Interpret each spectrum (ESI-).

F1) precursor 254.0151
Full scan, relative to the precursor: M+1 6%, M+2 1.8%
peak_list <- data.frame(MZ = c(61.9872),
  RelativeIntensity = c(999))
Tentative composition C6H8NO10-. Confidence 0.51. Retention 394 s. CE 30.

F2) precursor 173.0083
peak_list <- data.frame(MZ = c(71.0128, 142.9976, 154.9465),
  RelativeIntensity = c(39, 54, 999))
Tentative composition C6H5O6-. May be an in-source fragment. Some main peaks are unassigned, so the spectrum may be mixed. The spectrum may be mixed. Retention 397 s. CE 30.

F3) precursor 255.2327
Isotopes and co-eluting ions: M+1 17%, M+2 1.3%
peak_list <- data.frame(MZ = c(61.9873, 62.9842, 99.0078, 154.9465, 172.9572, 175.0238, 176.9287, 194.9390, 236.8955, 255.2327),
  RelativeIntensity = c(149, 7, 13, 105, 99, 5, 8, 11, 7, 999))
Composition C16H31O2-; not identified further. This scan alone may not settle the call. Retention 395 s. CE 30.

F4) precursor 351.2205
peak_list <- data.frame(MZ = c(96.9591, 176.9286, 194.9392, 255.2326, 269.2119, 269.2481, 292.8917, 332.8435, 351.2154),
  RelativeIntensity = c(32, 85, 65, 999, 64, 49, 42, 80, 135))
Ranked ion formulas (unconfirmed): C17H35O5S- (40% of fragment height). Retention 397 s. CE 30.

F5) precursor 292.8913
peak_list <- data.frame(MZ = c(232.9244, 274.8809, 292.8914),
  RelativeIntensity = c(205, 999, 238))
Likely inorganic or metal-containing ion. This scan alone may not settle the call. Confidence 0.78. Retention 395 s. CE 30.

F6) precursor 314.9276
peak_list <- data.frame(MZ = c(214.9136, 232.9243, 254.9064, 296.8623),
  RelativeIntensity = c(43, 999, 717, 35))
Likely inorganic or metal-containing ion. Confidence 0.80. Retention 397 s. CE 30.

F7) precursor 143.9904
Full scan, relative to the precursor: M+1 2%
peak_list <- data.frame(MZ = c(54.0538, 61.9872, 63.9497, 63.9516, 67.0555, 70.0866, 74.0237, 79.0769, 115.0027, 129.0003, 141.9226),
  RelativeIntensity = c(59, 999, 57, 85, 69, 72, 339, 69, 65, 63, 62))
Not annotated. Retention 392 s. CE 30.

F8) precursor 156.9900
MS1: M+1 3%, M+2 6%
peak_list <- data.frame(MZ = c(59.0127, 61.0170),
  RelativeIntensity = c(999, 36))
Mass differences fit H3PO4 to 59.0127. Retention 397 s. CE 30.

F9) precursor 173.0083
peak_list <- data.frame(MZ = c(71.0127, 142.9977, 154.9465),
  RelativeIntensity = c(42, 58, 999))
Tentative composition C6H5O6-. May be an in-source fragment. Some main peaks are unassigned, so the spectrum may be mixed. The spectrum may be mixed. Retention 394 s. CE 30.

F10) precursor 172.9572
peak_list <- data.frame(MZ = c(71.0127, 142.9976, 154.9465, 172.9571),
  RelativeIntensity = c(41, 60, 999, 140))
Likely inorganic or metal-containing ion. Confidence 0.80. Retention 395 s. CE 30.

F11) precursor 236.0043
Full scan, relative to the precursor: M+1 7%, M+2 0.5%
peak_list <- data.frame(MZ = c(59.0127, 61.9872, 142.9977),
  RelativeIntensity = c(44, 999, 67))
Ranked ion formulas (unconfirmed): C6H6NO9- (84% of fragment height); C7H10NO4S2- (84% of fragment height). Under C6H6NO9-: fragment formulas: 142.9977 C5H3O5-, 59.0127 C2H3O2-. Retention 395 s. CE 30.

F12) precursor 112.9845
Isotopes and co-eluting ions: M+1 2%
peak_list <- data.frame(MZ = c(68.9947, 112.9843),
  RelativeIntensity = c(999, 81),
  label = c("CF3- (loss of CO2)", "C2F3O2- precursor"))
[M-H]- of C2HF3O2; a weak lead is Trifluoroacetic acid, O=C(O)C(F)(F)F or something close to it. Confidence 0.52. Retention 392 s. CE 30.
Chance of each structure for C2HF3O2 [M-H]-: Trifluoroacetic acid, O=C(O)C(F)(F)F 0.49; other 0.51

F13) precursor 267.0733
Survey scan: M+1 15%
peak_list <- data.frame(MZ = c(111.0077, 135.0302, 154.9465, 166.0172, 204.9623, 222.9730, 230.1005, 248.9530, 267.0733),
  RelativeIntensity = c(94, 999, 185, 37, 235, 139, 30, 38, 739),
  label = c("C5H3O3-", "C5H3N4O- (*n1cnc2c(=O)nc[nH]c21)", NA, NA, NA, NA, NA, NA, "C10H11N4O5- precursor"))
[M-H]- of C10H12N4O5, probably Inosine, O=c1nc[nH]c2c1ncn2C1OC(CO)C(O)C1O. Likely class: Purine nucleosides. Confidence 0.84. Retention 398 s. CE 30.
Chance of each structure for C10H12N4O5 [M-H]-: Inosine, O=c1nc[nH]c2c1ncn2C1OC(CO)C(O)C1O 0.84; Allopurinol riboside, OCC1OC(n2ncc3c(O)ncnc32)C(O)C1O 0.06; other 0.10

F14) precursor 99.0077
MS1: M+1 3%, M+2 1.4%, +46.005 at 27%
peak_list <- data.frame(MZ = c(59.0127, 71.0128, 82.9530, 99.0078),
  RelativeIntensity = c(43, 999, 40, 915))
Mass differences fit CO to 71.0128. Retention 397 s. CE 30.

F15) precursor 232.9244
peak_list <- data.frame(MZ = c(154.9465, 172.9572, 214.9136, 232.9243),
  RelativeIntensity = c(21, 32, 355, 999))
Likely inorganic or metal-containing ion. Confidence 0.80. Retention 394 s. CE 30.

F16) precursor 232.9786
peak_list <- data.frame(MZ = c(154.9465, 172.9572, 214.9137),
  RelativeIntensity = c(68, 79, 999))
Likely inorganic or metal-containing ion. Confidence 0.80. The spectrum may be mixed. Retention 394 s. CE 30.

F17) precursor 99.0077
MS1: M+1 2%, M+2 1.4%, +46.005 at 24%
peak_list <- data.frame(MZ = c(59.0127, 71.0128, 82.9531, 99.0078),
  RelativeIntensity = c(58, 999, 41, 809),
  label = c(NA, "C3H3O2- (loss of CO)", NA, "C4H3O3- precursor"))
C4H3O3-; most likely C4H4O3 as [M-H]-. No structure assigned. Confidence 0.84. Retention 393 s. CE 30.
Chance of each structure for C4H4O3 [M-H]-: 2-(hydroxymethylidene)propanedial, O=CC(C=O)=CO 0.17; other 0.83

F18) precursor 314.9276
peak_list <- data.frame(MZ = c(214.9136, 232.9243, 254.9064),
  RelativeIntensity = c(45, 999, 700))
Likely inorganic or metal-containing ion. Confidence 0.80. Retention 393 s. CE 30.

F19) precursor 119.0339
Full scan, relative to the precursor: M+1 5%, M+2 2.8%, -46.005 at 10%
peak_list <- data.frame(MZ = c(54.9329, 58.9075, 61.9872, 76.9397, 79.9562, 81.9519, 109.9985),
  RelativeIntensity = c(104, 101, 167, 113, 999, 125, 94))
Tentative composition C4H7O4-. Some main peaks are unassigned, so the spectrum may be mixed. Retention 395 s. CE 30.

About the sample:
Sample origin: Mus musculus
Mass spectrometer: Thermo Q Exactive HF-X Orbitrap
Extract: acetonitrile/methanol/water 4/4/2
Method: HILIC negative mode
Treatment: fed (control)
Genotype: wild type
Material: Liver
Sample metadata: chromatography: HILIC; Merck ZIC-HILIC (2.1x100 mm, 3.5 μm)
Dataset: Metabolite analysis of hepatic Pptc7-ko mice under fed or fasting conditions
